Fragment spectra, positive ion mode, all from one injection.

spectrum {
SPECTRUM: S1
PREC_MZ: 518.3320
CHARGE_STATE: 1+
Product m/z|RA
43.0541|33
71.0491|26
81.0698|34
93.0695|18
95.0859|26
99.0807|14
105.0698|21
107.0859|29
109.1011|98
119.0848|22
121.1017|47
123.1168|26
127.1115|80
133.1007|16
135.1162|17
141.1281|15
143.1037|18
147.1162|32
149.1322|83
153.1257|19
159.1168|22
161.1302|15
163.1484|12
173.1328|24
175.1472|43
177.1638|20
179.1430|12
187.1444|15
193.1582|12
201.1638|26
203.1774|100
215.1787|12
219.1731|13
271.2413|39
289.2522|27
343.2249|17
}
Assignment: Fragment formulas: 149.1322 C11H17+, 127.1115 C8H15O+, 121.1017 C9H13+, 109.1011 C8H13+. Tentative composition C26H48NO9+.

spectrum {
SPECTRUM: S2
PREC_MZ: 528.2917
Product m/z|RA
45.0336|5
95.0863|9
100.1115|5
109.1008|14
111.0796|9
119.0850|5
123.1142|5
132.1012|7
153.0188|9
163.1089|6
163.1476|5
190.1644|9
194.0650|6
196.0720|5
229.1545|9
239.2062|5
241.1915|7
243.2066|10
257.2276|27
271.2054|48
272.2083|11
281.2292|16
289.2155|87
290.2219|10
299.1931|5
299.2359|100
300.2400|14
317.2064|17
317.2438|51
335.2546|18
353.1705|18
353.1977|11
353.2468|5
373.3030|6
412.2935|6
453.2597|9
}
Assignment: Small ions: 109.1008 C8H13+, 45.0336 C2H5O+.

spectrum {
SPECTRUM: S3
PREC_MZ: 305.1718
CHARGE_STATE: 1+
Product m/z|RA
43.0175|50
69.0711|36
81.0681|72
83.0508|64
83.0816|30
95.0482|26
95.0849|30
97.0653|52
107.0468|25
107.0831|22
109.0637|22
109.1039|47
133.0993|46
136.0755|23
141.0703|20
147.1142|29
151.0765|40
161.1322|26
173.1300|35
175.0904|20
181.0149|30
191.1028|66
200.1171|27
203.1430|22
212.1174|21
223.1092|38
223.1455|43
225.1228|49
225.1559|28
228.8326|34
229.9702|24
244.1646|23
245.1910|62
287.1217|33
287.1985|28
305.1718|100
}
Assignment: Neutral losses: C5H8O4 to 173.1300. Small ions: 161.1322 C12H17+, 43.0175 C2H3O+.

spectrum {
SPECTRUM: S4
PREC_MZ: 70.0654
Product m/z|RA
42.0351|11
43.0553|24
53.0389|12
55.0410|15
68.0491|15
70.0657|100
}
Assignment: Neutral losses: NH3 to 53.0389, HCN to 43.0553, C2H4 to 42.0351. C4H8N+; most likely C4H7N as [M+H]+. No structure assigned.

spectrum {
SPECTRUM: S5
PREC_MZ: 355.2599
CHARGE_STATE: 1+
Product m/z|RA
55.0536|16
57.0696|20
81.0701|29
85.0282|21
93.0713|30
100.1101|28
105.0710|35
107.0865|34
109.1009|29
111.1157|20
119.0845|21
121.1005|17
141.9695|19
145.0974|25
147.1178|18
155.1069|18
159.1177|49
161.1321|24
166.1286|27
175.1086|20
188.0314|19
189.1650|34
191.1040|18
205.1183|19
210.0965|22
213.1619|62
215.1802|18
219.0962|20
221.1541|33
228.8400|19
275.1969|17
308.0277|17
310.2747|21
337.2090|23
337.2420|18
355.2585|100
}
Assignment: Small ions: 161.1321 C12H17+, 109.1009 C8H13+, 85.0282 C4H5O2+, 81.0701 C6H9+, 57.0696 C4H9+.

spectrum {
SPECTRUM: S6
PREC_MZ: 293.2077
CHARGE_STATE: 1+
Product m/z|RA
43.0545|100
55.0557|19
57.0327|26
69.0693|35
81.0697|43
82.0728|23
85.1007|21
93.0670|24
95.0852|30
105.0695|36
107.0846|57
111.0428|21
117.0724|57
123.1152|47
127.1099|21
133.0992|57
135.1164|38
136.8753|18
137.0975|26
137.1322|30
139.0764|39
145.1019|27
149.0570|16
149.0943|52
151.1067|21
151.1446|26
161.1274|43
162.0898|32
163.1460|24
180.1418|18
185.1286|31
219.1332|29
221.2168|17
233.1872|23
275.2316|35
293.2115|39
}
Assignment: Neutral losses: C2H4O2 to 233.1872. Small ions: 137.1322 C10H17+, 95.0852 C7H11+, 85.1007 C6H13+, 81.0697 C6H9+, 43.0545 C3H7+.

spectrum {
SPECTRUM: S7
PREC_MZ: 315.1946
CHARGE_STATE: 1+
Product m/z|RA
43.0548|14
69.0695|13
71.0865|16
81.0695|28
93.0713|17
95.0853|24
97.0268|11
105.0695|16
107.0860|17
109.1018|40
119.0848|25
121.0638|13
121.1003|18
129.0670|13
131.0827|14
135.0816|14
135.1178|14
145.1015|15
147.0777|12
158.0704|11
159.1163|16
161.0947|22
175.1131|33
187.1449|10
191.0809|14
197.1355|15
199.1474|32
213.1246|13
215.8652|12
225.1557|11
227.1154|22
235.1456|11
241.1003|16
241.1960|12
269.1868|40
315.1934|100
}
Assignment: Fragments: 199.1474 C15H19+, 109.1018 C8H13+. Tentative composition C20H27O3+.

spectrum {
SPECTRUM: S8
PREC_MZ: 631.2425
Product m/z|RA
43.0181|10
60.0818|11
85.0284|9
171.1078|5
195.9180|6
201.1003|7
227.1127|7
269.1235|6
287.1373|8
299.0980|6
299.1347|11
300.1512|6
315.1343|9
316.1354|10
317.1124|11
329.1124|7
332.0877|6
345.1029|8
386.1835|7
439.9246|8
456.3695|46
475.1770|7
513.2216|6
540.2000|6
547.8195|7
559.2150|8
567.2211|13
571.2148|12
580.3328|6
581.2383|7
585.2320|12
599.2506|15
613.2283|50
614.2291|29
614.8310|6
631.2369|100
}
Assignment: Small ions: 85.0284 C4H5O2+, 43.0181 C2H3O+. Possible markers: 85.0284 (the acylcarnitine marker).

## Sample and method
Organism or sample type: Homo sapiens
Acquired on: 6545 Q-TOF LC/MS
Title: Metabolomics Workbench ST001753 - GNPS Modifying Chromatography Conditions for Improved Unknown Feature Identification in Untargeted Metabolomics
